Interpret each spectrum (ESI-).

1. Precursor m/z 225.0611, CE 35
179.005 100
Best ion formula, uncertain: C7H13O8-. A better scan would help confirm this. Much of the strong signal is not assigned to this ion. It comes off at 12.5 min.

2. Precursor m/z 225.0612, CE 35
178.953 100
Best ion formula, uncertain: C7H13O8-. A better scan would help confirm this. Much of the strong signal is not assigned to this ion. It comes off at 12.6 min.

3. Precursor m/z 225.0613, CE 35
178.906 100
Best ion formula, uncertain: C7H13O8-. A better scan would help confirm this. Much of the strong signal is not assigned to this ion. It comes off at 12.6 min.

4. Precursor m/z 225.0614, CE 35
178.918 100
Best ion formula, uncertain: C7H13O8-. A better scan would help confirm this. Much of the strong signal is not assigned to this ion. It comes off at 12.6 min.

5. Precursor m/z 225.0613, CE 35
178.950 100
Best ion formula, uncertain: C7H13O8-. A better scan would help confirm this. Much of the strong signal is not assigned to this ion. It comes off at 12.6 min.

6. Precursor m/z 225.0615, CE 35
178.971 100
Best ion formula, uncertain: C7H13O8-. A better scan would help confirm this. Much of the strong signal is not assigned to this ion. It comes off at 12.7 min.

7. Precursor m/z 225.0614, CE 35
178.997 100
Best ion formula, uncertain: C7H13O8-. A better scan would help confirm this. Much of the strong signal is not assigned to this ion. It comes off at 12.7 min.

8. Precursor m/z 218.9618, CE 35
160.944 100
Best ion formula, uncertain: C8H5Cl2O3-. A better scan would help confirm this. Much of the strong signal is not assigned to this ion. It comes off at 12.9 min.

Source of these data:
Listed for the study as a whole: Jatropha curcas, blank sample
Acquired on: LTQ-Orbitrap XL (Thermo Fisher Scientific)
Sample: dev stage: stage 3; organism: Jatropha curcas; tissue: fruit; isolate: KDRI2022_SE15_JC0003
Title: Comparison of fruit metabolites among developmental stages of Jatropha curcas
